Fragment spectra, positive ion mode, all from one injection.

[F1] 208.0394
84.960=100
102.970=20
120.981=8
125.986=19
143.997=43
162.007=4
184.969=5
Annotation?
Likely calcium adduct ion: CaC7H10N3O2+. Estimated probability 0.80. It comes off at 6.2 min.

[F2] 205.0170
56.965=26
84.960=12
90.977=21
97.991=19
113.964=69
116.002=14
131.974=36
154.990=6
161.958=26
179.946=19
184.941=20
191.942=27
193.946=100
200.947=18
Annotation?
Likely iron adduct ion: FeC7H9N4+. A better scan would help confirm this. Estimated probability 0.81. It comes off at 6.5 min.

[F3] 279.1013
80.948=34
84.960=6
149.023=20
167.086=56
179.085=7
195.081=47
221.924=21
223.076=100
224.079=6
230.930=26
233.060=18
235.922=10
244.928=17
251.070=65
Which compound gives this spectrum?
Ion C18H15O3+, likely [M+H]+ of C18H14O3; structure open. Estimated probability 0.78. It comes off at 6.2 min.
Chance of each structure for C18H14O3 [M+H]+: 2-ethoxy-3-phenylnaphthalene-1,4-dione, CCOC1=C(c2ccccc2)C(=O)c2ccccc2C1=O: 0.10; 2-ethoxy-6-phenylnaphthalene-1,4-dione, CCOC1=CC(=O)c2cc(-c3ccccc3)ccc2C1=O: 0.03; other: 0.87
Peak assignments: 251.070 C16H11O3+ loss of C2H4; 233.060 C16H9O2+ loss of C2H6O; 223.076 C15H11O2+ loss of C3H4O; 195.081 C14H11O+ loss of C4H4O2; 179.085 C14H11+; 167.086 C13H11+; 149.023 C8H5O3+

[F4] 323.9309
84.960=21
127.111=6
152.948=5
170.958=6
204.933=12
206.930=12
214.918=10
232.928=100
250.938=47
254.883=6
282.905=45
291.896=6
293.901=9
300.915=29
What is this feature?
Reads as inorganic or metal-containing ion. Estimated probability 0.80. It comes off at 6.3 min.

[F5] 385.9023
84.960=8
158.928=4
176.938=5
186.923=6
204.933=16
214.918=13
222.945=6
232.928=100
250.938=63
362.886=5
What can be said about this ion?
Reads as inorganic or metal-containing ion. Estimated probability 0.80. It comes off at 6.5 min.

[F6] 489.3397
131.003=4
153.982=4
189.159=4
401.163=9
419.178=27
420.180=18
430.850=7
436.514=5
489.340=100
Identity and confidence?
The ion is C24H50NaO8+. This ion alone may not settle the call. It comes off at 6.3 min.

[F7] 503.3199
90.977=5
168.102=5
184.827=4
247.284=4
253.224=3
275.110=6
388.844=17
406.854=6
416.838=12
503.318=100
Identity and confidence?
Tentative composition C24H48NaO9+. A better scan would help confirm this. It comes off at 6.3 min.

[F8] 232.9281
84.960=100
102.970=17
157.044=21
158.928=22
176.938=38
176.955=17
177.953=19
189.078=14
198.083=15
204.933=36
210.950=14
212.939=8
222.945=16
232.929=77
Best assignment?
Reads as inorganic or metal-containing ion. Estimated probability 0.80. It comes off at 6.6 min.

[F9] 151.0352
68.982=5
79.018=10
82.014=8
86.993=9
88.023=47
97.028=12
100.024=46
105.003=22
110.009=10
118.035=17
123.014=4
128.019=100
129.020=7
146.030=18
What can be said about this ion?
Likely magnesium adduct ion: MgC5H7N2O2+. A better scan would help confirm this. Estimated probability 0.80. It comes off at 6.3 min.

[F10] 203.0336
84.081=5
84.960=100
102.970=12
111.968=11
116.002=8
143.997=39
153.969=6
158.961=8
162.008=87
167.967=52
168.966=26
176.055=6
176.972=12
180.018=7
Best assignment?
Reads as inorganic or metal-containing ion. Estimated probability 0.80. It comes off at 6.6 min.

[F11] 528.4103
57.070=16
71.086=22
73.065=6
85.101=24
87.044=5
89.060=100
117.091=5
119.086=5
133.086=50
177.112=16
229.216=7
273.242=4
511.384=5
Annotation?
Likely CCCCCCCCCCOCCOCCOCCOCCOCCOCCOCCOCCO or a close isomer (C26H54O9, [M+NH4]+). Class: Organooxygen compounds. Estimated probability 0.71. It comes off at 6.3 min.
Chance of each structure for C26H54O9 [M+NH4]+: CCCCCCCCCCOCCOCCOCCOCCOCCOCCOCCOCCO: 0.71; other: 0.29
Peak assignments: 511.384 C26H55O9+ loss of NH3; 273.242 C16H33O3+; 229.216 C14H29O2+; 177.112 C8H17O4+; 133.086 C6H13O3+; 119.086 C9H11+; 117.091 C6H13O2+; 89.060 C4H9O2+; 87.044 C4H7O2+; 85.101 C6H13+; 73.065 C4H9O+; 71.086 C5H11+; 57.070 C4H9+

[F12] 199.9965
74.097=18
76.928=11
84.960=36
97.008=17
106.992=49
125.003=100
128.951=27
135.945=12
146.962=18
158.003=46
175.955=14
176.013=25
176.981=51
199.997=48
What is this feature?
Reads as inorganic or metal-containing ion. A better scan would help confirm this. Estimated probability 0.78. It comes off at 6.4 min.

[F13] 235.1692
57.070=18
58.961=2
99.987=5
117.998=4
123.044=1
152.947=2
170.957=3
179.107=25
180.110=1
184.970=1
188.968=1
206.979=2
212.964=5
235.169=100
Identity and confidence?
The ion is C15H23O2+. A better scan would help confirm this. Estimated probability 0.98. It comes off at 6.2 min.
Chance of each structure for C15H22O2 [M+H]+: 3,5-Ditert-butyl-4-hydroxybenzaldehyde, CC(C)(C)c1cc(C=O)cc(C(C)(C)C)c1O: 0.23; Petasol, C=C(C)C1CC2(C)C(=CC1=O)CCC(O)C2C: 0.16; 3,5-Di-tert-butylsalicylaldehyde, CC(C)(C)c1cc(C=O)c(O)c(C(C)(C)C)c1: 0.06; other: 0.55
Peak assignments: 235.169 C15H23O2+ (precursor); 179.107 C11H15O2+ loss of C4H8; 123.044 C7H7O2+; 57.070 C4H9+

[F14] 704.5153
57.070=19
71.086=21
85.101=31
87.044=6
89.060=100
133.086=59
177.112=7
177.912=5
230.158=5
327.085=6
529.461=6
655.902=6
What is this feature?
[M+NH4]+ of C34H70O13; a weak lead is CCCCCCCCCCOCCOCCOCCOCCOCCOCCOCCOCCOCCOCCOCCOCCO or something close to it. Class: Organooxygen compounds. Estimated probability 0.57. It comes off at 6.2 min.
Chance of each structure for C34H70O13 [M+NH4]+: CCCCCCCCCCOCCOCCOCCOCCOCCOCCOCCOCCOCCOCCOCCOCCO: 0.57; other: 0.43
Peak assignments: 177.112 C8H17O4+; 133.086 C6H13O3+; 89.060 C4H9O2+; 87.044 C4H7O2+; 85.101 C6H13+; 71.086 C5H11+; 57.070 C4H9+

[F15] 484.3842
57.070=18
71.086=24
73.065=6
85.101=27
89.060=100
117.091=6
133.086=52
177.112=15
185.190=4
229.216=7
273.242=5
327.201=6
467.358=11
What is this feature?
[M+NH4]+ of C24H50O8; a weak lead is CCCCCCCCCCOCCOCCOCCOCCOCCOCCOCCO or something close to it. Class: Organooxygen compounds. Estimated probability 0.68. It comes off at 6.3 min.
Chance of each structure for C24H50O8 [M+NH4]+: CCCCCCCCCCOCCOCCOCCOCCOCCOCCOCCO: 0.68; other: 0.32
Peak assignments: 467.358 C24H51O8+ loss of NH3; 327.201 C14H31O8+; 229.216 C14H29O2+; 185.190 C12H25O+; 177.112 C8H17O4+; 133.086 C6H13O3+; 117.091 C6H13O2+; 89.060 C4H9O2+; 85.101 C6H13+; 73.065 C4H9O+; 71.086 C5H11+; 57.070 C4H9+

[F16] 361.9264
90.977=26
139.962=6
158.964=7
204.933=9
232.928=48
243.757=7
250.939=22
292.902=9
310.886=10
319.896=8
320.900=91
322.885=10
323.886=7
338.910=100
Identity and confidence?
Reads as inorganic or metal-containing ion. Estimated probability 0.80. It comes off at 6.2 min.

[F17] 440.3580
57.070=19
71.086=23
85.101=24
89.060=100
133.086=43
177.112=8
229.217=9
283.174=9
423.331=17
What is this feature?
[M+NH4]+ of C22H46O7; a weak lead is CCCCCCCCCCOCCOCCOCCOCCOCCOCCO or something close to it. Class: Organooxygen compounds. Estimated probability 0.51. It comes off at 6.3 min.
Chance of each structure for C22H46O7 [M+NH4]+: CCCCCCCCCCOCCOCCOCCOCCOCCOCCO: 0.43; CC(C)CCCCCCCOCCOCCOCCOCCOCCOCCO: 0.06; other: 0.51
Peak assignments: 423.331 C22H47O7+ loss of NH3; 283.174 C12H27O7+; 229.217 C14H29O2+; 177.112 C8H17O4+; 133.086 C6H13O3+; 89.060 C4H9O2+; 85.101 C6H13+; 71.086 C5H11+; 57.070 C4H9+

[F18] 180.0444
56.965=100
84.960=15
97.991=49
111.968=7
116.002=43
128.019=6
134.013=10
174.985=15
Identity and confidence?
Likely calcium adduct ion: CaC6H10N3O+. Estimated probability 0.59. It comes off at 6.5 min.

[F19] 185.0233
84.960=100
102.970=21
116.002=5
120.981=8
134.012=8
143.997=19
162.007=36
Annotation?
Likely calcium adduct ion: CaC5H9N2O3+. Estimated probability 0.93. It comes off at 6.1 min.

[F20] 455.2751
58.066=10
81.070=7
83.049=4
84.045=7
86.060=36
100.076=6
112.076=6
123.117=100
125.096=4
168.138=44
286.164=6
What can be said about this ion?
By mass alone: 168.138 C10H18NO+, 123.117 C9H15+, 112.076 C6H10NO+, 100.076 C5H10NO+, 86.060 C4H8NO+, 84.045 C4H6NO+, 81.070 C6H9+, 58.066 C3H8N+. Formula candidates: C23H39N2O7+, score 0.39. It comes off at 6.2 min.

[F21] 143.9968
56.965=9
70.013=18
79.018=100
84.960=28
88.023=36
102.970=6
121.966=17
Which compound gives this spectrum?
Reads as inorganic or metal-containing ion. A better scan would help confirm this. Estimated probability 0.78. It comes off at 6.4 min.

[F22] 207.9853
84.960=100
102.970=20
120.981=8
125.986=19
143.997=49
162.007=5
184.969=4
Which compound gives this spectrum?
Reads as inorganic or metal-containing ion. Estimated probability 0.80. It comes off at 6.5 min.

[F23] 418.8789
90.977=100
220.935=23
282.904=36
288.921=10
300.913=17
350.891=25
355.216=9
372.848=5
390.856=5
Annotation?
Reads as inorganic or metal-containing ion. Estimated probability 0.80. It comes off at 6.4 min.

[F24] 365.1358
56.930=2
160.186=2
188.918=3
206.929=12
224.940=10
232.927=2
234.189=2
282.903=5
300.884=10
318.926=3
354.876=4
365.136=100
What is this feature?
Tentative composition C20H22NaO5+. A better scan would help confirm this. It comes off at 6.3 min.

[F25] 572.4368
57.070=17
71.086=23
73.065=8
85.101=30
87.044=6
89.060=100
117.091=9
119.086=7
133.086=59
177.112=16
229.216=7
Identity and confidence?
[M+NH4]+ of C28H58O10; a weak lead is CCCCCCCCCCOCCOCCOCCOCCOCCOCCOCCOCCOCCO or something close to it. Class: Organooxygen compounds. Estimated probability 0.53. It comes off at 6.3 min.
Chance of each structure for C28H58O10 [M+NH4]+: CCCCCCCCCCOCCOCCOCCOCCOCCOCCOCCOCCOCCO: 0.53; CC(C)CCCCCCCOCCOCCOCCOCCOCCOCCOCCOCCOCCO: 0.04; other: 0.43
Peak assignments: 229.216 C14H29O2+; 177.112 C8H17O4+; 133.086 C6H13O3+; 119.086 C9H11+; 117.091 C6H13O2+; 89.060 C4H9O2+; 87.044 C4H7O2+; 85.101 C6H13+; 73.065 C4H9O+; 71.086 C5H11+; 57.070 C4H9+

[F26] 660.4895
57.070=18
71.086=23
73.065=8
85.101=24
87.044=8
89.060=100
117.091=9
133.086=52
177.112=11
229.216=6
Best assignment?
[M+NH4]+ of C32H66O12; a weak lead is CCCCCCCCCCOCCOCCOCCOCCOCCOCCOCCOCCOCCOCCOCCO or something close to it. Class: Organooxygen compounds. Estimated probability 0.61. It comes off at 6.2 min.
Chance of each structure for C32H66O12 [M+NH4]+: CCCCCCCCCCOCCOCCOCCOCCOCCOCCOCCOCCOCCOCCOCCO: 0.61; other: 0.39
Peak assignments: 229.216 C14H29O2+; 177.112 C8H17O4+; 133.086 C6H13O3+; 117.091 C6H13O2+; 89.060 C4H9O2+; 87.044 C4H7O2+; 85.101 C6H13+; 73.065 C4H9O+; 71.086 C5H11+; 57.070 C4H9+

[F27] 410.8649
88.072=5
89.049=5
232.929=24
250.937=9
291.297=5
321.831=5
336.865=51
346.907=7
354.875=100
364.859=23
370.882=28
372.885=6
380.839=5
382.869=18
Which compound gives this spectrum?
Reads as inorganic or metal-containing ion. Estimated probability 0.80. It comes off at 6.3 min.

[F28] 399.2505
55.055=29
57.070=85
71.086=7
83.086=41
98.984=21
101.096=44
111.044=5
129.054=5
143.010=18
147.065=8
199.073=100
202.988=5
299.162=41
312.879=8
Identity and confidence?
Tentatively Tri(butoxyethyl)phosphate, CCCCOCCOP(=O)(OCCOCCCC)OCCOCCCC (C18H39O7P, [M+H]+). Class: Organic phosphoric acids and derivatives. Estimated probability 0.58. It comes off at 6.4 min.
Chance of each structure for C18H39O7P [M+H]+: Tri(butoxyethyl)phosphate, CCCCOCCOP(=O)(OCCOCCCC)OCCOCCCC: 0.58; other: 0.42
Peak assignments: 299.162 C12H28O6P+; 199.073 C6H16O5P+; 147.065 C6H11O4+; 143.010 C2H8O5P+; 129.054 C6H9O3+; 111.044 C6H7O2+; 101.096 C6H13O+; 98.984 H4O4P+; 83.086 C6H11+; 71.086 C5H11+; 57.070 C4H9+; 55.055 C4H7+

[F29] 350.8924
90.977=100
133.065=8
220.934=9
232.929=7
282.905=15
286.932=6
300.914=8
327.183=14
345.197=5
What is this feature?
Reads as inorganic or metal-containing ion. Estimated probability 0.80. It comes off at 6.4 min.

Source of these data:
Mass spectrometer: Q Exactive
Study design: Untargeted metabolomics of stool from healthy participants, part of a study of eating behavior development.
Method: C18 RP-UHPLC, Q Exactive, positive mode
Run type: blank
Data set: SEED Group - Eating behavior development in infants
